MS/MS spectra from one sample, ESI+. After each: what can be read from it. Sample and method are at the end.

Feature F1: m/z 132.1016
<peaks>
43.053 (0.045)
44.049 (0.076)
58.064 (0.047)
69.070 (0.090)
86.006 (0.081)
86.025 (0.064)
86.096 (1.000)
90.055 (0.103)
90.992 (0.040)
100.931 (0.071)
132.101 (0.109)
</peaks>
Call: Precursor loses C3H6 to 90.055, CH2O2 to 86.096. [M+H]+ of C6H13NO2; a weak lead is Leucine, CC(C)CC(N)C(=O)O or something close to it. Class: Carboxylic acids and derivatives. Estimated probability 0.63. Eluted at 132 s.
Structure candidates for C6H13NO2 [M+H]+, most likely first: Leucine, CC(C)CC(N)C(=O)O: 0.63; not listed: 0.37

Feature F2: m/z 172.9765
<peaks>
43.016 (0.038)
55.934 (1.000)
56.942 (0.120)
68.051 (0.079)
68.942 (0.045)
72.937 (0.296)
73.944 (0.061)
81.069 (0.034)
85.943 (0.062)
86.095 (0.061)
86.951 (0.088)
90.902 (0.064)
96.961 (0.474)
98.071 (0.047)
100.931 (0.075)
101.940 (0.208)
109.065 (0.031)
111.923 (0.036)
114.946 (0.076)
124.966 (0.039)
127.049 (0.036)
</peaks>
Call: Reads as inorganic or metal-containing ion. Estimated probability 0.80. Eluted at 130 s.

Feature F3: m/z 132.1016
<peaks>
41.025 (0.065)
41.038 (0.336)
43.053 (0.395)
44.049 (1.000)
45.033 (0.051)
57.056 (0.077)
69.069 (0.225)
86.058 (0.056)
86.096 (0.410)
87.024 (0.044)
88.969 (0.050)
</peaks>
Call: Precursor loses CH2O2 to 86.096, C3H9NO2 to 41.038. [M+H]+ of C6H13NO2; a weak lead is Isoleucine, CCC(C)C(N)C(=O)O or something close to it. Class: Carboxylic acids and derivatives. Estimated probability 0.65. Eluted at 130 s.
Structure candidates for C6H13NO2 [M+H]+, most likely first: Isoleucine, CCC(C)C(N)C(=O)O: 0.65; Leucine, CC(C)CC(N)C(=O)O: 0.16; not listed: 0.19

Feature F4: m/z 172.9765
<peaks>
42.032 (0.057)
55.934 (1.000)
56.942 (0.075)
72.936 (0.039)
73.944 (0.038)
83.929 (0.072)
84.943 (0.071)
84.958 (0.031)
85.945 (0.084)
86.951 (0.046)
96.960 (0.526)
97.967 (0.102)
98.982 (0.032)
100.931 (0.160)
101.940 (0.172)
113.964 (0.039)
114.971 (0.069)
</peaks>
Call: Reads as inorganic or metal-containing ion. Estimated probability 0.80. Eluted at 119 s.

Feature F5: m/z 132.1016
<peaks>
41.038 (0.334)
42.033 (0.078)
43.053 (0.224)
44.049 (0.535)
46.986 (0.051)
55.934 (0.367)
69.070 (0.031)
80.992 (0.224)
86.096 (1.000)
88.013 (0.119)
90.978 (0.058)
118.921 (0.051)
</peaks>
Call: Precursor loses CH2O2 to 86.096, C3H9NO2 to 41.038. [M+H]+ of C6H13NO2; a weak lead is Isoleucine, CCC(C)C(N)C(=O)O or something close to it. Class: Carboxylic acids and derivatives. Estimated probability 0.62. Eluted at 132 s.
Structure candidates for C6H13NO2 [M+H]+, most likely first: Isoleucine, CCC(C)C(N)C(=O)O: 0.62; Leucine, CC(C)CC(N)C(=O)O: 0.16; not listed: 0.22

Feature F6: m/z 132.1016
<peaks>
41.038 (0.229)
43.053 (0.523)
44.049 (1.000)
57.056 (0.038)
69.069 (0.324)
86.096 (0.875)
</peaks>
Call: Precursor loses CH2O2 to 86.096, C3H9NO2 to 41.038. Peaks explained: 86.096 C5H12N+, 44.049 C2H6N+. [M+H]+ of C6H13NO2; a weak lead is Isoleucine, CCC(C)C(N)C(=O)O or something close to it. Class: Carboxylic acids and derivatives. Estimated probability 0.66. Eluted at 124 s.
Structure candidates for C6H13NO2 [M+H]+, most likely first: Isoleucine, CCC(C)C(N)C(=O)O: 0.66; Leucine, CC(C)CC(N)C(=O)O: 0.16; not listed: 0.18

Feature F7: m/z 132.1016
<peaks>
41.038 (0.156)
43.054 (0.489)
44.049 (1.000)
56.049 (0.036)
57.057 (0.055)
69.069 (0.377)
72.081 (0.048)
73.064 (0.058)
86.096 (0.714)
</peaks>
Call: Precursor loses CH2O2 to 86.096, C3H9NO2 to 41.038. [M+H]+ of C6H13NO2; a weak lead is Isoleucine, CCC(C)C(N)C(=O)O or something close to it. Class: Carboxylic acids and derivatives. Estimated probability 0.66. Eluted at 128 s.
Structure candidates for C6H13NO2 [M+H]+, most likely first: Isoleucine, CCC(C)C(N)C(=O)O: 0.66; Leucine, CC(C)CC(N)C(=O)O: 0.16; not listed: 0.18

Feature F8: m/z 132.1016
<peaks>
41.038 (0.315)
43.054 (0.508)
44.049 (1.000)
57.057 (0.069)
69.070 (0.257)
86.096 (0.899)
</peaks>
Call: Precursor loses CH2O2 to 86.096, C3H9NO2 to 41.038. [M+H]+ of C6H13NO2; a weak lead is Isoleucine, CCC(C)C(N)C(=O)O or something close to it. Class: Carboxylic acids and derivatives. Estimated probability 0.66. Eluted at 126 s.
Structure candidates for C6H13NO2 [M+H]+, most likely first: Isoleucine, CCC(C)C(N)C(=O)O: 0.66; Leucine, CC(C)CC(N)C(=O)O: 0.16; not listed: 0.18

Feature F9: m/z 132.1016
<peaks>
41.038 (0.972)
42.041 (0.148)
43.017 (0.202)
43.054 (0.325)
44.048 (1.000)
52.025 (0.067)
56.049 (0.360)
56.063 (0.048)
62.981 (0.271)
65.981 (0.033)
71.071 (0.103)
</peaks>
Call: Precursor loses C3H9NO2 to 41.038. Fragments: 56.049 C3H6N+, 44.048 C2H6N+, 43.054 C3H7+, 41.038 C3H5+. [M+H]+ of C6H13NO2; a weak lead is Leucine, CC(C)CC(N)C(=O)O or something close to it. Class: Carboxylic acids and derivatives. Estimated probability 0.62. Eluted at 130 s.
Structure candidates for C6H13NO2 [M+H]+, most likely first: Leucine, CC(C)CC(N)C(=O)O: 0.62; Isoleucine, CCC(C)C(N)C(=O)O: 0.05; not listed: 0.33

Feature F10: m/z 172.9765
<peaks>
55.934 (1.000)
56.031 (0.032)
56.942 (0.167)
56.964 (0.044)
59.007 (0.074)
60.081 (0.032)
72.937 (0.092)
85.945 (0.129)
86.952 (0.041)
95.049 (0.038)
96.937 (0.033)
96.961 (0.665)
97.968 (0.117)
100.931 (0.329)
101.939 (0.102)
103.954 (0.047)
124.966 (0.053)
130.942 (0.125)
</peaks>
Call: Reads as inorganic or metal-containing ion. Estimated probability 0.80. Eluted at 135 s.

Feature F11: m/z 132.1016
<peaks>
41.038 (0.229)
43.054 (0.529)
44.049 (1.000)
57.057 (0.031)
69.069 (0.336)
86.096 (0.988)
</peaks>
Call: Precursor loses CH2O2 to 86.096, C3H9NO2 to 41.038. [M+H]+ of C6H13NO2; a weak lead is Isoleucine, CCC(C)C(N)C(=O)O or something close to it. Class: Carboxylic acids and derivatives. Estimated probability 0.66. Eluted at 122 s.
Structure candidates for C6H13NO2 [M+H]+, most likely first: Isoleucine, CCC(C)C(N)C(=O)O: 0.66; Leucine, CC(C)CC(N)C(=O)O: 0.16; not listed: 0.18

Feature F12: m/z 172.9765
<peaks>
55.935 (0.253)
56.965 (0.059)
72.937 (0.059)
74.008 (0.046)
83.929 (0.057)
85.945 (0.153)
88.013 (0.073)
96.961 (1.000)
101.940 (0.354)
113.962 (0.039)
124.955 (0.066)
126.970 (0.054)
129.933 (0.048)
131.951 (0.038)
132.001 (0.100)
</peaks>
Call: Reads as inorganic or metal-containing ion. Estimated probability 0.80. Eluted at 130 s.

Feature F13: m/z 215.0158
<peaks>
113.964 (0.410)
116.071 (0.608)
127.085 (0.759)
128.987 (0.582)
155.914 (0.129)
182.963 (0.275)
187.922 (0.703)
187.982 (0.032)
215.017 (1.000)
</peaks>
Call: Reads as inorganic or metal-containing ion. Estimated probability 0.65. Eluted at 119 s.

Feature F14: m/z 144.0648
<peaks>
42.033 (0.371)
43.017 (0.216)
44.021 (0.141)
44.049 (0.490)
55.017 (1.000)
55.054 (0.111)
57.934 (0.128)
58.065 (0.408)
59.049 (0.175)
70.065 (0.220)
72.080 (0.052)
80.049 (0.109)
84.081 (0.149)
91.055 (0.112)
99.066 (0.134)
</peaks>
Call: Precursor loses CH2O2 + H2O to 80.049, C2H2O3 to 70.065, C3H2O3 to 58.065. C6H10NO3+; most likely C6H9NO3 as [M+H]+. No structure assigned. Estimated probability 0.85. Eluted at 127 s.

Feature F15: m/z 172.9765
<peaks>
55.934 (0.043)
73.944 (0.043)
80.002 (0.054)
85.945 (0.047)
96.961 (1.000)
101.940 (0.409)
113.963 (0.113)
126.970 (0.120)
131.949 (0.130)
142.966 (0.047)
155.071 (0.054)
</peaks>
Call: Reads as inorganic or metal-containing ion. Estimated probability 0.80. Eluted at 135 s.

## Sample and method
Organism: Aspergillus section Flavi
MS platform: Agilent Quadrupole Time-of-Flight LC/MS
Study design: Twenty-eight Aspergillus section Flavi species, one representative strain each, were grown on CYA agar and extracted to compare their secondary metabolite profiles. LC-MS/MS with molecular networking and in-house dereplication was used to map chemodiversity against taxonomy.
This injection: extract: isopropanol:ethyl acetate (1:3) with 1% formic acid; medium: Czapek yeast agar (CYA); time: 7 days; material: agar culture plugs
Study: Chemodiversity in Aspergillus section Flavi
